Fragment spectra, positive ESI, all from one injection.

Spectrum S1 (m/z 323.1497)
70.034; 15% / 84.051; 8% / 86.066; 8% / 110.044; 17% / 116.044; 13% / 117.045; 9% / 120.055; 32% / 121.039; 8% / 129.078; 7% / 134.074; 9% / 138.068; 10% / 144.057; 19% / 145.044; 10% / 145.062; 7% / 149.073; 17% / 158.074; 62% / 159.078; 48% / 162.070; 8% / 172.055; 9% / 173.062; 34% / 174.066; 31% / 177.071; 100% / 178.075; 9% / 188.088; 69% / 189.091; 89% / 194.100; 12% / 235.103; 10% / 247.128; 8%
Fragments with one fitting formula: 120.055 C6H6N3+. No formula scored well. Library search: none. It comes off at 2.0 min.

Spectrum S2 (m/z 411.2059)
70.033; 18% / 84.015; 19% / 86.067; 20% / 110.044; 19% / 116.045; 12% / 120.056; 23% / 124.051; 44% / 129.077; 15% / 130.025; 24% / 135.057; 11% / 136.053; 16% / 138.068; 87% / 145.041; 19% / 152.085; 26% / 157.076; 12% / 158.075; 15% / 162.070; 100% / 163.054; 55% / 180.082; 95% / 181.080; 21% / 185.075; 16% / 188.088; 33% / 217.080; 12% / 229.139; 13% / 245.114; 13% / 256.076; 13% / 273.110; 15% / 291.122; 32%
Fragments with one fitting formula: 157.076 C10H9N2+. No formula scored well. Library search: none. It comes off at 2.5 min.

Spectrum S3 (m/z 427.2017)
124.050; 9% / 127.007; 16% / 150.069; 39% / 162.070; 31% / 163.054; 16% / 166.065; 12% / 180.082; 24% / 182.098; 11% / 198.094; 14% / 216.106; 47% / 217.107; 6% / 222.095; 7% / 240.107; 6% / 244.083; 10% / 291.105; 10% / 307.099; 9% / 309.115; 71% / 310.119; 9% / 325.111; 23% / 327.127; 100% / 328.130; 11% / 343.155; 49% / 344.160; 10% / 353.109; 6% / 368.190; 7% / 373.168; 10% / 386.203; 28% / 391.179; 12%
Precursor loses 2 H2O to 391.179, 3 H2O to 373.168. Fragments with one fitting formula: 124.050 C5H6N3O+. No formula scored well. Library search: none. It comes off at 1.9 min.

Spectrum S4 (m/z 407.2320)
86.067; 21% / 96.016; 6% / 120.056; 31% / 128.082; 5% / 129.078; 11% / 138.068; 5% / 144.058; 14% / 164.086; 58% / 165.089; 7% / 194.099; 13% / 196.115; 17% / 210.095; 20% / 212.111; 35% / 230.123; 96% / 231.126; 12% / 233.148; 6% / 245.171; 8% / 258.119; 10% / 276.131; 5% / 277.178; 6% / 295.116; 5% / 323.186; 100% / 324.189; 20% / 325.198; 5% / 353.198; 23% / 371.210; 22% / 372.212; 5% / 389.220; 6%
Precursor loses 2 H2O to 371.210, 3 H2O to 353.198. Fragments with one fitting formula: 120.056 C6H6N3+. No formula scored well. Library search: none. It comes off at 2.4 min.

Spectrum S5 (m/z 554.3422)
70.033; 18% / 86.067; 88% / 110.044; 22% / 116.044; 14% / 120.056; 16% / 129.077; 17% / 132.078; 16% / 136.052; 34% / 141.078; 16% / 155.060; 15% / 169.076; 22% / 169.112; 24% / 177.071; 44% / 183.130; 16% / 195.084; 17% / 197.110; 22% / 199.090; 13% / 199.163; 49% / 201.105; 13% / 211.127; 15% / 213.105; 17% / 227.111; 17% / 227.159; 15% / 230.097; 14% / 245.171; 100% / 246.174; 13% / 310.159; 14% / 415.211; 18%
Fragments with one fitting formula: 120.056 C6H6N3+. No formula scored well. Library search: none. It comes off at 2.4 min.

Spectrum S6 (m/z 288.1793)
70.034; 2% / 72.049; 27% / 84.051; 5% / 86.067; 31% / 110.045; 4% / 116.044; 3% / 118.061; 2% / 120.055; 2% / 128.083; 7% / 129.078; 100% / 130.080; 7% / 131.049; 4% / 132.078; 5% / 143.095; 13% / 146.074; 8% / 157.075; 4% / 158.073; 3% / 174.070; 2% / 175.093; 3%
Likely magnesium adduct ion: MgC13H28O5+. Confidence 0.64. It comes off at 2.2 min.

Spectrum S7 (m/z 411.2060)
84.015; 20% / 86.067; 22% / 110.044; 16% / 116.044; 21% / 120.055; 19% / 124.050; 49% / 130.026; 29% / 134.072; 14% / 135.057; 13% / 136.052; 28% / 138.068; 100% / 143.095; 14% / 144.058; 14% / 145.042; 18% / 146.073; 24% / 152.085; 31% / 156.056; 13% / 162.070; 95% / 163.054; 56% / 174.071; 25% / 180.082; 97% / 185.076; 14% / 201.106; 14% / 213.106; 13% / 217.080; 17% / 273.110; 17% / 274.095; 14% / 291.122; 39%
Fragments with one fitting formula: 124.050 C5H6N3O+, 120.055 C6H6N3+. No formula scored well. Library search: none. It comes off at 2.4 min.

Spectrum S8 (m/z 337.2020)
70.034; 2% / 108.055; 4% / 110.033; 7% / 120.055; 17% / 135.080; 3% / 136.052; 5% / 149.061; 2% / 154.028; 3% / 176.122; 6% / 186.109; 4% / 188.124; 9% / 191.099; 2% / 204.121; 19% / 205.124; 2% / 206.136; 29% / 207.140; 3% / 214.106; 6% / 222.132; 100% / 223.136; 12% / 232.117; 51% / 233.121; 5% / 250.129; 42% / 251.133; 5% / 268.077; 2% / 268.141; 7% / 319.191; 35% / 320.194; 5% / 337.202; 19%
Precursor loses H2O to 319.191. Fragments with one fitting formula: 120.055 C6H6N3+. No formula scored well. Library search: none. It comes off at 1.8 min.

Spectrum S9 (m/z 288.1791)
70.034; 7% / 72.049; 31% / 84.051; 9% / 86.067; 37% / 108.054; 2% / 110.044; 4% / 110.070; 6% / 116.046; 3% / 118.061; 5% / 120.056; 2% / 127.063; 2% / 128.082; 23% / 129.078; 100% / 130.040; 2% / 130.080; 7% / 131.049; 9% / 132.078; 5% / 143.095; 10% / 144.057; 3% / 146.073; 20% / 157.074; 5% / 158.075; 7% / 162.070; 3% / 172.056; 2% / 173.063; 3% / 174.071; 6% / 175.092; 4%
Likely magnesium adduct ion: MgC13H28O5+. Confidence 0.64. It comes off at 2.3 min.

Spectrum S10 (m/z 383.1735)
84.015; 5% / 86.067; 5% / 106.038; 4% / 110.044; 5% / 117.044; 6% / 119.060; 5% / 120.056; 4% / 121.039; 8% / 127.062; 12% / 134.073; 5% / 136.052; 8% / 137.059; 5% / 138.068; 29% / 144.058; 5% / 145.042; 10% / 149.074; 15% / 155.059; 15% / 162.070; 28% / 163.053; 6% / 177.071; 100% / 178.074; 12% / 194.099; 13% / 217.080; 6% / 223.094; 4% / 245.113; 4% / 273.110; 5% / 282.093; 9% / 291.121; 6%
Fragments with one fitting formula: 119.060 C7H7N2+, 117.044 C7H5N2+. No formula scored well. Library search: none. It comes off at 2.5 min.

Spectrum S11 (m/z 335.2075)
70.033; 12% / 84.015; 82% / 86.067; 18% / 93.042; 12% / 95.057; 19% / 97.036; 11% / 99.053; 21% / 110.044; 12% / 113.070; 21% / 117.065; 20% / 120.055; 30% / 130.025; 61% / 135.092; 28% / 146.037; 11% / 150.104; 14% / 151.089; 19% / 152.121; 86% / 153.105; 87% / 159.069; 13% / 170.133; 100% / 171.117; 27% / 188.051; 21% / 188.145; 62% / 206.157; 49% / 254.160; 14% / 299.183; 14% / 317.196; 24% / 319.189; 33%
Precursor loses H2O to 317.196. Fragments with one fitting formula: 120.055 C6H6N3+, 117.065 C4H9N2O2+. No formula scored well. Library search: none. It comes off at 2.0 min.

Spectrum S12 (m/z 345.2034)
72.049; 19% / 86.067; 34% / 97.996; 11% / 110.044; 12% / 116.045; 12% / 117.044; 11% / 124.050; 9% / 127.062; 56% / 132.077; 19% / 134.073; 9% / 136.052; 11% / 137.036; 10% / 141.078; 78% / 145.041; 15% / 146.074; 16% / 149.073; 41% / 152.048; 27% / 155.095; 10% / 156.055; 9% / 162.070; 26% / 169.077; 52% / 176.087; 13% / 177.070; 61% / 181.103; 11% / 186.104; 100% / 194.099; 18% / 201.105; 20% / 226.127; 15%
Fragments with one fitting formula: 156.055 C9H6N3+, 124.050 C5H6N3O+, 117.044 C7H5N2+. No formula scored well. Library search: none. It comes off at 2.2 min.

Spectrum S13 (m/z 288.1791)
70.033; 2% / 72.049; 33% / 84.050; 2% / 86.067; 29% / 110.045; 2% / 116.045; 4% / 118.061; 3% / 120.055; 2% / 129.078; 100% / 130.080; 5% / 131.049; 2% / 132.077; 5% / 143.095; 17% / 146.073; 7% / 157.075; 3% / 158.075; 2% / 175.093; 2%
Likely magnesium adduct ion: MgC13H28O5+. Confidence 0.64. It comes off at 2.2 min.

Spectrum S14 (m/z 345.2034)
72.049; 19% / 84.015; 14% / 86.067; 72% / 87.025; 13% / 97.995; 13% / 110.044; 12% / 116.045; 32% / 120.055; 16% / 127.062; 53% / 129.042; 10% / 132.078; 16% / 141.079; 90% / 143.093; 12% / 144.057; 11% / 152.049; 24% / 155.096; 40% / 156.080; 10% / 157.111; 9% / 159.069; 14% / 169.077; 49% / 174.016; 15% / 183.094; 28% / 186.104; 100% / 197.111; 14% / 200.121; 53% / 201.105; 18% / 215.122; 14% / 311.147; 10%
Fragments with one fitting formula: 156.080 C11H10N+, 120.055 C6H6N3+. No formula scored well. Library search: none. It comes off at 1.9 min.

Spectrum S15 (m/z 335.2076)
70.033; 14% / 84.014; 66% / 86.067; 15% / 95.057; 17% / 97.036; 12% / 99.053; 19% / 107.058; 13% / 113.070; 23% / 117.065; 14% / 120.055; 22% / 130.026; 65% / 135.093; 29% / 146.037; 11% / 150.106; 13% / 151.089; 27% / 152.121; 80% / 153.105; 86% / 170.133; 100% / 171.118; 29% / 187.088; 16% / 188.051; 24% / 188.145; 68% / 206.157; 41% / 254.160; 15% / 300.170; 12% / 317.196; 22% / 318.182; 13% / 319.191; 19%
Precursor loses H2O to 317.196, H2O + NH3 to 300.170. Fragments with one fitting formula: 120.055 C6H6N3+. No formula scored well. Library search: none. It comes off at 2.1 min.

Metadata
Organism listed for the study: Several mushrooms species
Instrument: impact HD
Study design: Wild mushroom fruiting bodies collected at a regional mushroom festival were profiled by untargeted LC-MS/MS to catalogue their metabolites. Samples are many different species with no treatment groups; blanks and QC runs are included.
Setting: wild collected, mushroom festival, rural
Extract: methanol
Material: mushroom fruiting body tissue
Dataset: Mount Pisgah Mushrooms 2019 Samples
